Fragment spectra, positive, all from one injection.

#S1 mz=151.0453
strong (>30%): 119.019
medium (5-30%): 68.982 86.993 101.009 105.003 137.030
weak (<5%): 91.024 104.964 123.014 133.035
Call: Mass differences fit CH4O to 119.019, C2H6O to 105.003. tR 1.6 min.

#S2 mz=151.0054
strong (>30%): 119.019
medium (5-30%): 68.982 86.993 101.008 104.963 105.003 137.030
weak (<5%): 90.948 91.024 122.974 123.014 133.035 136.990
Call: Reads as inorganic or metal-containing ion. This scan alone may not settle the call. Estimated probability 0.78. tR 1.5 min.

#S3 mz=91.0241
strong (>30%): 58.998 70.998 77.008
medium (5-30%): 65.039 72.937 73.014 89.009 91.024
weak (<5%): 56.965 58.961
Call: Mass differences fit CH4O to 58.998. tR 1.6 min.

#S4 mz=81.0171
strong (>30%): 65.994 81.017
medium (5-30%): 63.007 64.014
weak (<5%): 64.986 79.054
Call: Mass differences fit H2O to 63.007. tR 1.3 min.

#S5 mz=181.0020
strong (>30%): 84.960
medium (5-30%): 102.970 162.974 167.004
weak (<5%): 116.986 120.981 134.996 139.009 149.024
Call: Reads as inorganic or metal-containing ion. Estimated probability 0.80. tR 1.6 min.

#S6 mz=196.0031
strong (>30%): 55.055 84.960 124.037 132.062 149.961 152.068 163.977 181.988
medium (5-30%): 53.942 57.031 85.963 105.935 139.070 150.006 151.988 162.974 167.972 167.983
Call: Likely iron adduct ion: FeC4H12O5+. This scan alone may not settle the call. Estimated probability 0.95. tR 1.5 min.

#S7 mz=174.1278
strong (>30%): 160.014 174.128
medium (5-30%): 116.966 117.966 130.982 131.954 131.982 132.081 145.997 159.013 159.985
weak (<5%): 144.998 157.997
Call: Best ion formula, uncertain: C12H16N+. Another ion of the same compound would help confirm this. Much of the strong signal is not assigned to this ion. tR 1.4 min.

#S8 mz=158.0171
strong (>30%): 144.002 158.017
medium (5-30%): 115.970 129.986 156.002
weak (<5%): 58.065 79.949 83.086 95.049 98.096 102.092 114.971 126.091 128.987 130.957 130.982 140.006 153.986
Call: Reads as metal adduct ion. Estimated probability 0.65. tR 1.4 min.

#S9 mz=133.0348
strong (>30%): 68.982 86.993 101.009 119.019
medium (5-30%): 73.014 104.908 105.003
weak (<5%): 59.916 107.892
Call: Likely magnesium adduct ion: MgC3H9O4+. Estimated probability 0.88. tR 1.7 min.

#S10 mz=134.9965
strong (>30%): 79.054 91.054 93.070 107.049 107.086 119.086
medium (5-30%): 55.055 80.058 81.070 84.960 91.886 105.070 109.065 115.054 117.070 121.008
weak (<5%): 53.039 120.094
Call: Likely calcium adduct ion: CaC3H6NONa+. This scan alone may not settle the call. Estimated probability 0.82. tR 1.5 min.

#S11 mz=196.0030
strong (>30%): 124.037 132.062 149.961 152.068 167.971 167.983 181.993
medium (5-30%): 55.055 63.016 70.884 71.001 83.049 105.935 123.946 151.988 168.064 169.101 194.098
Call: Likely iron adduct ion: FeC4H12O5+. This scan alone may not settle the call. Estimated probability 0.95. tR 1.4 min.

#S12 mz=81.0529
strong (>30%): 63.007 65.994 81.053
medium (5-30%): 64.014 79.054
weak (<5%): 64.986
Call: Best ion formula, uncertain: C5H6N+. The selected precursor is its M+1 isotope peak. tR 1.4 min.

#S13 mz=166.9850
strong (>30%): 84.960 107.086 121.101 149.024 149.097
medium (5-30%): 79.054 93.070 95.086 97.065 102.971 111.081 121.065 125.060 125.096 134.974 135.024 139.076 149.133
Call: Reads as inorganic or metal-containing ion. This scan alone may not settle the call. Estimated probability 0.78. tR 1.5 min.

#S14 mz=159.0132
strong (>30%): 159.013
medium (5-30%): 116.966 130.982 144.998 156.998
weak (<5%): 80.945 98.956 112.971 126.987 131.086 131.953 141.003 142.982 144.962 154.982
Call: Reads as inorganic or metal-containing ion. This scan alone may not settle the call. Estimated probability 0.78. tR 1.5 min.

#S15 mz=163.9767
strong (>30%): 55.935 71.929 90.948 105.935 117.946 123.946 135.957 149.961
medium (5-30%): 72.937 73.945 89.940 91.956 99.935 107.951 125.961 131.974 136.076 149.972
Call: Reads as inorganic or metal-containing ion. Estimated probability 0.80. tR 1.4 min.

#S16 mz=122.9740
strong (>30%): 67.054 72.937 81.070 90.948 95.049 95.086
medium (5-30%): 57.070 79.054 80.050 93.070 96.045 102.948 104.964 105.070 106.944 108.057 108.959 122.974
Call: Mass differences fit H2O to 104.964, CH4O to 90.948. tR 1.4 min.

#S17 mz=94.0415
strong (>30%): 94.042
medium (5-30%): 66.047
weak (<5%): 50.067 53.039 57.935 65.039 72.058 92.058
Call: Mass differences fit CO to 66.047. Low-mass fragments fit 65.039 C5H5+, 53.039 C4H5+. tR 1.5 min.

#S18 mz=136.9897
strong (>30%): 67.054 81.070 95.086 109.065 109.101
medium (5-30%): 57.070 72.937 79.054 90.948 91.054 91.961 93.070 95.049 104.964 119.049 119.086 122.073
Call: Likely iron adduct ion: FeC2H9O3+. This scan alone may not settle the call. Estimated probability 0.95. tR 1.3 min.

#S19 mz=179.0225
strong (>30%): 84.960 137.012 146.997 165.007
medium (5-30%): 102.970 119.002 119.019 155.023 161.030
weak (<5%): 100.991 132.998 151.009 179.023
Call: Likely calcium adduct ion: CaC4H11O5+. Estimated probability 0.91. tR 1.6 min.

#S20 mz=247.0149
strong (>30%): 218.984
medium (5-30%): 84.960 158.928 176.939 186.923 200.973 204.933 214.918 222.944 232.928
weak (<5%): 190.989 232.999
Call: Reads as inorganic or metal-containing ion. Estimated probability 0.80. tR 1.6 min.

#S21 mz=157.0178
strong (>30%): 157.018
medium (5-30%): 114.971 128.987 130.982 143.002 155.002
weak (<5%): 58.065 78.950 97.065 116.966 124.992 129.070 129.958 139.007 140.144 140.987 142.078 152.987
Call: Mass differences fit C2H4 to 128.987, C3H6 to 114.971. tR 1.4 min.

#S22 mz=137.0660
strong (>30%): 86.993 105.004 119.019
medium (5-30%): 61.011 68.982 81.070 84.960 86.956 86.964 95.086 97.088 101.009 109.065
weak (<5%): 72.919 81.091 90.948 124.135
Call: Unknown. tR 1.6 min.

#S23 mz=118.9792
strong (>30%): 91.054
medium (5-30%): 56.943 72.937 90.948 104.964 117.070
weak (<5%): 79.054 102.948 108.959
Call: Mass differences fit C2H4 to 90.948. tR 1.3 min.

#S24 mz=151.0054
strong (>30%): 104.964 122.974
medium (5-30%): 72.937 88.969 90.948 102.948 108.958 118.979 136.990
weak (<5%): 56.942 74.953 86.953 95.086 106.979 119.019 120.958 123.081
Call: Reads as inorganic or metal-containing ion. Estimated probability 0.80. tR 1.4 min.

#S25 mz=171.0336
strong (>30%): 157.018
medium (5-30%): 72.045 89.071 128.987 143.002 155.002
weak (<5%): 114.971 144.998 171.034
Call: Likely calcium adduct ion: CaC7H10NNa+. Estimated probability 0.72. tR 1.4 min.

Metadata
Mass spectrometer: Q Exactive HF
This injection: material: river surface water; extract: solid-phase extraction (HLB disk), acetonitrile/water 10:90; method: LC-HRMS Q Exactive HF, positive mode; setting: river, Luxembourg monitoring
Study: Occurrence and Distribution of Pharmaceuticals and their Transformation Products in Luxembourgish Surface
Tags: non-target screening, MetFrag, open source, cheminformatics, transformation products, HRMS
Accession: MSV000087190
